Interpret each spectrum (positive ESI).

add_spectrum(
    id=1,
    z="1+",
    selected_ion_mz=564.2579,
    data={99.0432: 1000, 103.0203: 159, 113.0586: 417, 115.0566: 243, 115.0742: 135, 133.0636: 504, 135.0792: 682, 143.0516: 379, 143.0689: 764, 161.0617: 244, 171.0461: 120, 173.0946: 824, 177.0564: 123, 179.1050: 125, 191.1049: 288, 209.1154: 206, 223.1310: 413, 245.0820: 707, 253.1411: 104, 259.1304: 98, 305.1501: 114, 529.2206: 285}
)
Precursor loses H2O + NH3 to 529.2206. Tentative formulas, best first: C29H42NO8S+, score 0.64. Assuming C29H42NO8S+: main product ions: 529.2206 C29H37O7S+, 305.1501 C21H21O2+, 259.1304 C16H19O3+, 253.1411 C14H21O4+, 245.0820 C11H17O4S+, 223.1310 C13H19O3+, 209.1154 C12H17O3+, 191.1049 C12H15O2+, 179.1050 C11H15O2+, 177.0564 C7H13O3S+, 173.0946 C12H13O+, 171.0461 C8H11O2S+, 161.0617 C7H13O2S+, 143.0689 C7H11O3+, 143.0516 C7H11OS+, 135.0792 C9H11O+, 133.0636 C9H9O+, 115.0742 C6H11O2+, 115.0566 C6H11S+, 113.0586 C6H9O2+, 103.0203 C4H7OS+, 99.0432 C5H7O2+. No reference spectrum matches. Retention 275 s.

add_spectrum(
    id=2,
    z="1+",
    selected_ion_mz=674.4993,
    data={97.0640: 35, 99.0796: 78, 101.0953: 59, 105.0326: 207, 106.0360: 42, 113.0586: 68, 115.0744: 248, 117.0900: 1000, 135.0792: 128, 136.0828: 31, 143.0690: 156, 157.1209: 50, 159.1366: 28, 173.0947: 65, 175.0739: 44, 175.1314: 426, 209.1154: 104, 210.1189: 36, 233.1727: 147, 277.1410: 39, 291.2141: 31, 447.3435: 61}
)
Tentatively PPG (11), CC(O)COC(C)COC(C)COC(C)COC(C)COC(C)COC(C)COC(C)COC(C)COC(C)COC(C)CO (C33H68O12, [M+NH4]+). Class: Organooxygen compounds. Confidence 0.68. Retention 275 s.
Ranked candidates for C33H68O12 [M+NH4]+: PPG (11), CC(O)COC(C)COC(C)COC(C)COC(C)COC(C)COC(C)COC(C)COC(C)COC(C)COC(C)CO (68%); none of these (32%)
Peak formulas, by exact mass: 233.1727 C12H25O4+; 209.1154 C12H17O3+; 175.1314 C9H19O3+; 175.0739 C11H11O2+; 173.0947 C12H13O+; 157.1209 C9H17O2+; 143.0690 C7H11O3+; 135.0792 C9H11O+; 117.0900 C6H13O2+; 115.0744 C6H11O2+; 113.0586 C6H9O2+; 105.0326 C7H5O+; 101.0953 C6H13O+; 99.0796 C6H11O+

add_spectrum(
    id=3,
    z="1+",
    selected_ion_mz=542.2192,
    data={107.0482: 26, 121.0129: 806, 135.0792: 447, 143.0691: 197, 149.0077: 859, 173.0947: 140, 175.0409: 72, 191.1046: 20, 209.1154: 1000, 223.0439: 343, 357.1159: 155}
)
By mass alone: 143.0691 C7H11O3+, 135.0792 C9H11O+. Tentative formulas, best first: C26H40NO7S2+, score 0.18. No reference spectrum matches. Retention 275 s.

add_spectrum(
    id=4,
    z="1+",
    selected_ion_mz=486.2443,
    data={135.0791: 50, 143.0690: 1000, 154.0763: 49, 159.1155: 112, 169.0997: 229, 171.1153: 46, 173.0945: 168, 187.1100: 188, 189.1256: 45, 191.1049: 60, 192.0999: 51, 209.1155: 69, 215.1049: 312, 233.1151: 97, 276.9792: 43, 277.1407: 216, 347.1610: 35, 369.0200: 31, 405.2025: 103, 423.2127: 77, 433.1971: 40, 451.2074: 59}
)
Ion C27H36NO7+, likely [M+NH4]+ of C27H32O7; structure open. Class: Benzene and substituted derivatives. Confidence 0.85. Retention 276 s.
Peak formulas, by exact mass: 451.2074 C27H31O6+; 423.2127 C26H31O5+; 405.2025 C26H29O4+; 277.1407 C16H21O4+; 233.1151 C14H17O3+; 215.1049 C14H15O2+; 209.1155 C12H17O3+; 192.0999 C11H14NO2+; 191.1049 C12H15O2+; 189.1256 C13H17O+; 187.1100 C13H15O+; 173.0945 C12H13O+; 171.1153 C13H15+; 169.0997 C13H13+; 159.1155 C12H15+; 143.0690 C7H11O3+; 135.0791 C9H11O+

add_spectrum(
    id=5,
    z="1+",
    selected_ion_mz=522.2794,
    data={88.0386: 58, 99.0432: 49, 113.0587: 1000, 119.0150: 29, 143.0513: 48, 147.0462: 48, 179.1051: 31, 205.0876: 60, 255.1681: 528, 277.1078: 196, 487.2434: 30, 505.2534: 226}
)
Precursor loses NH3 to 505.2534. Tentative formulas, best first: C23H44N3O8S+, score 0.53. Assuming C23H44N3O8S+: main product ions: 505.2534 C23H41N2O8S+, 277.1078 C12H21O5S+, 255.1681 C13H23N2O3+, 205.0876 C9H17O3S+, 147.0462 C6H11O2S+, 143.0513 C7H11OS+, 113.0587 C6H9O2+, 99.0432 C5H7O2+, 88.0386 C3H6NO2+. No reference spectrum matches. Retention 276 s.

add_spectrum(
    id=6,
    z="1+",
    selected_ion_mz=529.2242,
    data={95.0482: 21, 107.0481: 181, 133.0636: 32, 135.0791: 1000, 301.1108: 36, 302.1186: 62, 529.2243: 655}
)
Tentative formulas, best first: C25H37O12+, score 0.65. The first would be C25H36O12 as [M+H]+. Assuming C25H37O12+: assigned ions: 135.0791 C9H11O+, 107.0481 C7H7O+. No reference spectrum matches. Retention 277 s.

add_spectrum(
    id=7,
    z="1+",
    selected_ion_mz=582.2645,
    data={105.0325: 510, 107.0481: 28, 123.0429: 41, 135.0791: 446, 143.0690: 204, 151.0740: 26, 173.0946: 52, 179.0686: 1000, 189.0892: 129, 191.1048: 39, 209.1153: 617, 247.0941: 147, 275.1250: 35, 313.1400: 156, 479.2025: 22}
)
Tentative formulas, best first: C32H40NO9+, score 0.59. Assuming C32H40NO9+: main product ions: 313.1400 C19H21O4+, 247.0941 C14H15O4+, 209.1153 C12H17O3+, 189.0892 C12H13O2+, 179.0686 C10H11O3+, 173.0946 C12H13O+, 143.0690 C7H11O3+, 135.0791 C9H11O+, 123.0429 C7H7O2+, 105.0325 C7H5O+. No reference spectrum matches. Retention 277 s.

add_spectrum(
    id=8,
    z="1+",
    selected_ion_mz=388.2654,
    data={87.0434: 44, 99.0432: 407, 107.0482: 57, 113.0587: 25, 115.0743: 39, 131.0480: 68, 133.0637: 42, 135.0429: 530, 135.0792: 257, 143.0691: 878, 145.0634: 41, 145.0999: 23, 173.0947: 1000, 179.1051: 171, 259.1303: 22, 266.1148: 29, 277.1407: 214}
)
By mass alone: 143.0691 C7H11O3+, 135.0792 C9H11O+, 107.0482 C7H7O+, 99.0432 C5H7O2+. No confident formula. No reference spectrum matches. Retention 280 s.

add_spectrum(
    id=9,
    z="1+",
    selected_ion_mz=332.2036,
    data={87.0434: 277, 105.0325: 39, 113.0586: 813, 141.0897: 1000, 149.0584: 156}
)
Tentative composition C16H30NO6+. Confidence 0.89. Retention 281 s.
Peak formulas, by exact mass: 149.0584 C9H9O2+; 141.0897 C8H13O2+; 113.0586 C6H9O2+; 87.0434 C4H7O2+

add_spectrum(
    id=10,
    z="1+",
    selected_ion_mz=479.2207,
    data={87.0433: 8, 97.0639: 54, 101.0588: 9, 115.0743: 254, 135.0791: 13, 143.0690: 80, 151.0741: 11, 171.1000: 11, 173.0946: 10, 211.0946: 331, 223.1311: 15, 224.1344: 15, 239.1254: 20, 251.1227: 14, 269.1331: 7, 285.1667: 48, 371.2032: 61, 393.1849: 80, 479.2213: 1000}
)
Ion C23H36NaO9+, likely [M+Na]+ of C23H36O9; structure open. Another ion of the same compound would help confirm this. Confidence 0.86. Retention 283 s.
Peak formulas, by exact mass: 479.2213 C23H36NaO9+ (precursor); 393.1849 C19H30NaO7+; 371.2032 C19H31O7+; 285.1667 C15H25O5+; 251.1227 C12H20NaO4+; 239.1254 C13H19O4+; 223.1311 C13H19O3+; 211.0946 C11H15O4+; 143.0690 C7H11O3+; 135.0791 C9H11O+; 115.0743 C6H11O2+; 97.0639 C6H9O+

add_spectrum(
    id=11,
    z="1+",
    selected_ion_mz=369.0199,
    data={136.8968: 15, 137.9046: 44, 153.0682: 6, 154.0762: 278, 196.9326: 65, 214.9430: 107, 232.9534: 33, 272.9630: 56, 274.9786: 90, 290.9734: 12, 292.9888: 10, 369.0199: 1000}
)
Reads as inorganic or metal-containing ion. Confidence 0.80. Retention 289 s.

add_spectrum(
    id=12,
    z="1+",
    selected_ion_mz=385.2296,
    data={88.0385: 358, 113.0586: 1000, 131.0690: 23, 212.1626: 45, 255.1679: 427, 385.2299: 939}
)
[M+H]+ of C19H32N2O6; a weak lead is C=C(C)C(=O)OCCOC(=O)NC1CC(C)(C)CC(C)(CNC(=O)OC)C1 or something close to it. Class: Carboxylic acids and derivatives. Confidence 0.51. Retention 289 s.
Ranked candidates for C19H32N2O6 [M+H]+: C=C(C)C(=O)OCCOC(=O)NC1CC(C)(C)CC(C)(CNC(=O)OC)C1 (41%); C=C(C)C(=O)OCCOC(=O)NCC1(C)CC(NC(=O)OC)CC(C)(C)C1 (in silico) (8%); none of these (51%)
Peak formulas, by exact mass: 385.2299 C19H33N2O6+ (precursor); 255.1679 C13H23N2O3+; 212.1626 C12H22NO2+; 113.0586 C6H9O2+; 88.0385 C3H6NO2+

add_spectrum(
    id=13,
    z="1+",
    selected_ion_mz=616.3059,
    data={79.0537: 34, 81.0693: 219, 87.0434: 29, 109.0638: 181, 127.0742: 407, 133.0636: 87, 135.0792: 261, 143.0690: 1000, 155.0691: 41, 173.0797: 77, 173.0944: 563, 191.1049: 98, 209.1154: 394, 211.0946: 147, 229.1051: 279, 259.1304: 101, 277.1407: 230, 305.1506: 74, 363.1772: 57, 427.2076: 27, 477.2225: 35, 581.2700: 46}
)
Ion C33H46NO10+, likely [M+NH4]+ of C33H42O10; structure open. Class: Benzene and substituted derivatives. This scan alone may not settle the call. Confidence 0.88. Retention 290 s.
Peak formulas, by exact mass: 581.2700 C33H41O9+; 363.1772 C20H27O6+; 305.1506 C21H21O2+; 277.1407 C16H21O4+; 259.1304 C16H19O3+; 229.1051 C11H17O5+; 211.0946 C11H15O4+; 209.1154 C12H17O3+; 191.1049 C12H15O2+; 173.0944 C12H13O+; 173.0797 C8H13O4+; 155.0691 C8H11O3+; 143.0690 C7H11O3+; 135.0792 C9H11O+; 133.0636 C9H9O+; 127.0742 C7H11O2+; 109.0638 C7H9O+; 81.0693 C6H9+

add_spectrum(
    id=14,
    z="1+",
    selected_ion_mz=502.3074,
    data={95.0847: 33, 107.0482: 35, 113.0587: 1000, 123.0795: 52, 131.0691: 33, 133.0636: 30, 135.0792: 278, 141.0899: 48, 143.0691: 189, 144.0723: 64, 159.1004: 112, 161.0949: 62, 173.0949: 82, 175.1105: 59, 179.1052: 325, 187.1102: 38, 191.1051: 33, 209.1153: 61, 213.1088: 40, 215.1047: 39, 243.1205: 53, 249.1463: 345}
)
Tentative composition C24H44N3O8+. This scan alone may not settle the call. Confidence 0.84. Retention 290 s.
Peak formulas, by exact mass: 249.1463 C15H21O3+; 243.1205 C12H19O5+; 209.1153 C12H17O3+; 179.1052 C11H15O2+; 175.1105 C12H15O+; 173.0949 C12H13O+; 161.0949 C11H13O+; 159.1004 C8H15O3+; 143.0691 C7H11O3+; 141.0899 C8H13O2+; 135.0792 C9H11O+; 123.0795 C8H11O+; 113.0587 C6H9O2+

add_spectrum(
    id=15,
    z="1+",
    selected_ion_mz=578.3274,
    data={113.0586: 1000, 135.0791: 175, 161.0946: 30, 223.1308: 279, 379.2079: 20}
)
Ion C31H48NO9+, likely [M+NH4]+ of C31H44O9; structure open. Class: Benzene and substituted derivatives. Confidence 0.90. Retention 291 s.
Ranked candidates for C31H44O9 [M+NH4]+: C=C(C)C(=O)OCCOCCOCCOCCOc1ccc(C(C)(C)c2ccc(OCCOCCO)cc2)cc1 (in silico) (18%); none of these (82%)
Peak formulas, by exact mass: 223.1308 C13H19O3+; 135.0791 C9H11O+; 113.0586 C6H9O2+

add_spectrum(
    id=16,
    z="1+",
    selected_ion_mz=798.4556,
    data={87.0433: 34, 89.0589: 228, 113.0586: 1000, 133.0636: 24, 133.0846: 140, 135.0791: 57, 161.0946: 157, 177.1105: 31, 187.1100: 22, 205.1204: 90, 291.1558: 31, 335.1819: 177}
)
Ion C41H68NO14+, likely [M+NH4]+ of C41H64O14; structure open. Class: Benzene and substituted derivatives. Confidence 0.83. Retention 293 s.
Peak formulas, by exact mass: 335.1819 C19H27O5+; 205.1204 C13H17O2+; 161.0946 C11H13O+; 135.0791 C9H11O+; 133.0846 C6H13O3+; 113.0586 C6H9O2+; 89.0589 C4H9O2+

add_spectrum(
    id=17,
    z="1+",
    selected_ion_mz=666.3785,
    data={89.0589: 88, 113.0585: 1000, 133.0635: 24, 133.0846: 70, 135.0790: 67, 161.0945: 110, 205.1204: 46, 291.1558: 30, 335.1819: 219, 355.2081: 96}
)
Ion C35H56NO11+, likely [M+NH4]+ of C35H52O11; structure open. Class: Benzene and substituted derivatives. Confidence 0.85. Retention 294 s.
Ranked candidates for C35H52O11 [M+NH4]+: C=C(C)C(=O)OCCOCCOCCOc1ccc(C(C)(C)c2ccc(OCCOCCOCCOCCOCCO)cc2)cc1 (in silico) (8%); C=C(C)C(=O)OCCOCCOCCOCCOCCOCCOc1ccc(C(C)(C)c2ccc(OCCOCCO)cc2)cc1 (in silico) (5%); none of these (87%)
Peak formulas, by exact mass: 355.2081 C19H31O6+; 335.1819 C19H27O5+; 205.1204 C13H17O2+; 161.0945 C11H13O+; 135.0790 C9H11O+; 133.0846 C6H13O3+; 113.0585 C6H9O2+; 89.0589 C4H9O2+

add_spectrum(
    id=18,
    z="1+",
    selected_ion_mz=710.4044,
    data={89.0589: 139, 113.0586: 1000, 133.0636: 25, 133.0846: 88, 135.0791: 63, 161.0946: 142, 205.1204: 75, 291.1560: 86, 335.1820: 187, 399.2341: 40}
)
Ion C37H60NO12+, likely [M+NH4]+ of C37H56O12; structure open. Class: Benzene and substituted derivatives. Confidence 0.89. Retention 294 s.
Peak formulas, by exact mass: 335.1820 C19H27O5+; 291.1560 C17H23O4+; 205.1204 C13H17O2+; 161.0946 C11H13O+; 135.0791 C9H11O+; 133.0846 C6H13O3+; 113.0586 C6H9O2+; 89.0589 C4H9O2+

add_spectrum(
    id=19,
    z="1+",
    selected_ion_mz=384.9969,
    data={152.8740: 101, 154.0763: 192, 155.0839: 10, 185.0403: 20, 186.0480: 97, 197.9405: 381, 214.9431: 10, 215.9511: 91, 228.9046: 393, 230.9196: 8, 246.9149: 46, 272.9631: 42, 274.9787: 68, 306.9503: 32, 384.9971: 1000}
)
Reads as inorganic or metal-containing ion. Confidence 0.80. Retention 295 s.

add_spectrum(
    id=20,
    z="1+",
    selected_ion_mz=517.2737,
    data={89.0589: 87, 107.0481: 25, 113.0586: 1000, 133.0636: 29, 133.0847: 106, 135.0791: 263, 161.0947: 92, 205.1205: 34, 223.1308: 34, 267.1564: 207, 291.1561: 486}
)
Tentative composition C29H41O8+. Confidence 0.51. Retention 296 s.
Peak formulas, by exact mass: 291.1561 C17H23O4+; 267.1564 C15H23O4+; 161.0947 C11H13O+; 135.0791 C9H11O+; 113.0586 C6H9O2+

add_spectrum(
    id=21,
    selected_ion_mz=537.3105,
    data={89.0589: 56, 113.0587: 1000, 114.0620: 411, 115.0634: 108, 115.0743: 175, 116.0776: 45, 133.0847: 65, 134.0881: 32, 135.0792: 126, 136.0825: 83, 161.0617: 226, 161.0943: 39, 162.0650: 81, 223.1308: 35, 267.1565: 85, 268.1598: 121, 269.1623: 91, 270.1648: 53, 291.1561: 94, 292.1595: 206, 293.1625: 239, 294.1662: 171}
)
By mass alone: 135.0792 C9H11O+, 133.0847 C6H13O3+, 115.0743 C6H11O2+, 113.0587 C6H9O2+, 89.0589 C4H9O2+. No confident formula. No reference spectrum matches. Retention 297 s.

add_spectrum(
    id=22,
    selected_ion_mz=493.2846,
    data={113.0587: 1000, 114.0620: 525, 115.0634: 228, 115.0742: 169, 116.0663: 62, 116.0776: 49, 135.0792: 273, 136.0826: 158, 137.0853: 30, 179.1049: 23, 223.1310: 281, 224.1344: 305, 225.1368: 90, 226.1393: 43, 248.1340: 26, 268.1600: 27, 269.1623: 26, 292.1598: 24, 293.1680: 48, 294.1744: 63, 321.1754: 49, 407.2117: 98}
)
By mass alone: 135.0792 C9H11O+, 115.0742 C6H11O2+, 113.0587 C6H9O2+. No confident formula. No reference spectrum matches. Retention 297 s.

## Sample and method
Organism or sample type: Homo sapiens
Mass spectrometer: Q Exactive
Preparation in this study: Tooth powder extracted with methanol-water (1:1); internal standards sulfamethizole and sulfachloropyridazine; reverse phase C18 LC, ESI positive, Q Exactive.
This injection: extract: methanol-water (1:1); clinical group: no disease reported; material: tooth powder; method: C18 reverse phase, ESI positive, Q Exactive
Title: phase2 1000 teeth
Tags: Teeth, Stains
Accession: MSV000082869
